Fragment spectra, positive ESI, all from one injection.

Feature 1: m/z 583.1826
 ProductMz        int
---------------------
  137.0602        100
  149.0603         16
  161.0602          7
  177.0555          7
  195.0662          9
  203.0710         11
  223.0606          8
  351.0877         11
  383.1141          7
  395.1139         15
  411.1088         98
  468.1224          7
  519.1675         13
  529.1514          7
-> Losses from the precursor: CH2O2 + H2O to 519.1675. Ranked ion formulas (unconfirmed): C30H31O12+ (94% of fragment height). If right, neutral C30H30O12, [M+H]+. Assuming C30H31O12+: assigned ions: 411.1088 C22H19O8+, 137.0602 C8H9O2+. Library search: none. Eluted at 801 s.

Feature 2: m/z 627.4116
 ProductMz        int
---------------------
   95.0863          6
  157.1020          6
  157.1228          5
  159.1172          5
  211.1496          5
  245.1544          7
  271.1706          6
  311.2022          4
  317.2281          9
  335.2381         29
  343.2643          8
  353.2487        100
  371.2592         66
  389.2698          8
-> By mass alone: 157.1020 C12H13+, 95.0863 C7H11+. No formula scored well. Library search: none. Eluted at 801 s.

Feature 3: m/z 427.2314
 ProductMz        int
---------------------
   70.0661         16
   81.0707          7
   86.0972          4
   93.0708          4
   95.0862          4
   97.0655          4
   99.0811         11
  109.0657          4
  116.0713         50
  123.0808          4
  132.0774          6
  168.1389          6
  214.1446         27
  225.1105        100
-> By mass alone: 116.0713 C5H10NO2+, 99.0811 C6H11O+, 81.0707 C6H9+, 70.0661 C4H8N+. Possible markers: 70.0661 (proline immonium). No formula scored well. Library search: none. Eluted at 801 s.

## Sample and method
Source: Mus musculus
Mass spectrometer: Q-Exactive
Study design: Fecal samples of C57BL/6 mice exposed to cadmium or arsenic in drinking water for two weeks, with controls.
Material: feces
Method: nanoLC Q-Exactive positive DDA
Medium: drinking water
Time: 2 weeks exposure
Strain: C57BL/6
Project: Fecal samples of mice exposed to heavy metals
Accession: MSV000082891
